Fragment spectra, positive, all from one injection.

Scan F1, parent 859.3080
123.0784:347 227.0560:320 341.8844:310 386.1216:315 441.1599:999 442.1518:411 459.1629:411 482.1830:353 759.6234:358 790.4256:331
Tentative composition C44H52NaO16+. Another ion of the same compound would help confirm this. Estimated probability 0.73. Retention 224 s.
Annotated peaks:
  123.0784 = C6H12NaO+
  227.0560 = C10H11O6+

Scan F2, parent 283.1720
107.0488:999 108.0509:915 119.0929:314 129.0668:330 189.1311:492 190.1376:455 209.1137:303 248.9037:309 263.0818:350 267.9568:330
Tentative composition C19H23O2+. A better scan would help confirm this. Much of the strong signal is not assigned to this ion. Retention 267 s.

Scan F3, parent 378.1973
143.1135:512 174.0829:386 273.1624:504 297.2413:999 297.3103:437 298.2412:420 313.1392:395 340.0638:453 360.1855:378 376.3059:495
Neutral losses: H2O to 360.1855, SO3 to 298.2412. Retention 371 s.

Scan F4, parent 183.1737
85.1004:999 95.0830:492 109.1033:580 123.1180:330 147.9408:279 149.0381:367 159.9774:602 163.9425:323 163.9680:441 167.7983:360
Tentative composition C12H23O+. Another ion of the same compound would help confirm this. Much of the strong signal is not assigned to this ion. Retention 389 s.

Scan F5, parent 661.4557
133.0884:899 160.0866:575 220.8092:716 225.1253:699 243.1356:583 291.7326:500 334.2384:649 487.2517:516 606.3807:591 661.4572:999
Tentative composition C35H65O11+. Another ion of the same compound would help confirm this. Much of the strong signal is not assigned to this ion. Retention 396 s.

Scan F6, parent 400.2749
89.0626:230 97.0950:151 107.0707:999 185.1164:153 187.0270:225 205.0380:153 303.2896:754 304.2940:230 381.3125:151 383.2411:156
Tentative composition C18H42NO6S+. A better scan would help confirm this. Retention 417 s.

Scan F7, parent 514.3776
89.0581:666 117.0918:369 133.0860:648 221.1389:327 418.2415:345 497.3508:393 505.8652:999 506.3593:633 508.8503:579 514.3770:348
Neutral losses: NH3 to 497.3508. By mass alone: 117.0918 C6H13O2+. Retention 420 s.

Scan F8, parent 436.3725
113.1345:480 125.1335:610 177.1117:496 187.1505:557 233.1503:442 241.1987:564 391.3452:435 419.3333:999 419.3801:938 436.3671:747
By mass alone: 125.1335 C9H17+. Retention 486 s.

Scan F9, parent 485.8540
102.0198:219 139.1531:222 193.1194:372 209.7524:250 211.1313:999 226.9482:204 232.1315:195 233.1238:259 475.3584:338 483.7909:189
By mass alone: 102.0198 C3H4NO3+. Retention 519 s.

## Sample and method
Sample origin: Homo sapiens
Instrument: maXis
Method: C18 positive ESI, maXis Q-TOF
Treatment: common beauty products applied
Time: week 6.5
Clinical group: healthy
Material: skin swab, Foot
Project: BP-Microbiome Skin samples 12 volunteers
